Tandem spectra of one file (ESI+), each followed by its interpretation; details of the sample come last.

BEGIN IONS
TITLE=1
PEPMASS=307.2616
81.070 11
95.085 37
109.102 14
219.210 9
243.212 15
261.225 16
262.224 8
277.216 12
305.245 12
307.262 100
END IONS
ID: Composition C20H35O2+; not identified further. A better scan would help confirm this. Retention 7.1 min.

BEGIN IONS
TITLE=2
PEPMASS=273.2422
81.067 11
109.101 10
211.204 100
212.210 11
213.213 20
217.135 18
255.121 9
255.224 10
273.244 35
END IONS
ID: Ion formula probably C16H33O3+. Estimated probability 0.89. Retention 7.1 min.
Peak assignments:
  109.101 = C8H13+
  211.204 = C14H27O+ (loss of C2H6O2)
  273.244 = precursor
Ranked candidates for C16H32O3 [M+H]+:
  2-hydroxybutyl dodecanoate, CCCCCCCCCCCC(=O)OCC(O)CC: 11%
  something else: 89%

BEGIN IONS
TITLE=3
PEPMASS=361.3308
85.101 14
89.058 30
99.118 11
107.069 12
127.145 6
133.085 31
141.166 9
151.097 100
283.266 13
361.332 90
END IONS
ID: Composition C21H45O4+; not identified further. A better scan would help confirm this. Retention 7.1 min.

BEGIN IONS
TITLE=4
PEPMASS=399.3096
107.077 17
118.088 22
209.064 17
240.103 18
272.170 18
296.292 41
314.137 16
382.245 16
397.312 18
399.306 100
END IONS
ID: Ion formula probably C21H44NaO5+. This ion alone may not settle the call. Retention 7.1 min.

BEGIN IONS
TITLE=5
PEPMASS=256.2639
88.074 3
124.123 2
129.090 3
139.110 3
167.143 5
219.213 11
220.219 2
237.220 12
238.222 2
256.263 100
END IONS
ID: Ion formula probably C16H34NO+. A better scan would help confirm this. Retention 7.1 min.

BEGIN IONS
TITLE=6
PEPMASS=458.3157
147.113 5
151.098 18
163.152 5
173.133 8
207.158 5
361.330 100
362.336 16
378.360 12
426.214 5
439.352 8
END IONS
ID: Tentatively 2-[2-(2-pentadecoxyethoxy)ethoxy]ethyl hydrogen sulfate, CCCCCCCCCCCCCCCOCCOCCOCCOS(=O)(=O)O or a related isomer (C21H44O7S, [M+NH4]+). A better scan would help confirm this. Estimated probability 0.58. Retention 7.1 min.
Peak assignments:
  173.133 = C13H17+
  207.158 = C10H23O4+
  361.330 = C21H45O4+ (loss of H3NO3S)
Ranked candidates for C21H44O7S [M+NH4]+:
  2-[2-(2-pentadecoxyethoxy)ethoxy]ethyl hydrogen sulfate, CCCCCCCCCCCCCCCOCCOCCOCCOS(=O)(=O)O: 58%
  something else: 42%

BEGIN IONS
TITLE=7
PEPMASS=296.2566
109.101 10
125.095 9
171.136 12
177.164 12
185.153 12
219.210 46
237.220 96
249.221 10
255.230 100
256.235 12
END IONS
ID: Ion formula probably C18H34NO2+. A better scan would help confirm this. Estimated probability 0.86. Retention 7.2 min.
Peak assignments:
  109.101 = C8H13+
  125.095 = C8H13O+
  171.136 = C10H19O2+
  177.164 = C13H21+
  185.153 = C11H21O2+
  219.210 = C16H27+ (loss of C2H7NO2)
  237.220 = C16H29O+ (loss of C2H5NO)
  249.221 = C17H29O+ (loss of CH5NO)
  255.230 = C16H31O2+ (loss of C2H3N)

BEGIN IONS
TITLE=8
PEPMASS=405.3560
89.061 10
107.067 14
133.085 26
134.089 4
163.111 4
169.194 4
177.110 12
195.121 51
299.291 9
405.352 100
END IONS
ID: Tentative formulas, best first: C23H49O5+ (49% of fragment height). Top candidate: [M+H]+ of C23H48O5. Assuming C23H49O5+: assigned ions: 195.121 C8H19O5+, 169.194 C12H25+, 163.111 C11H15O+. Retention 7.2 min.

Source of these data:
Sample origin: Homo sapiens
Mass spectrometer: maXis
Preparation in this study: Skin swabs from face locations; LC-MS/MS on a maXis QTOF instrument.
Material: facial skin swab
Time: day 1, 24 hours after first use
Treatment: Colgate facial cleanser
Dataset: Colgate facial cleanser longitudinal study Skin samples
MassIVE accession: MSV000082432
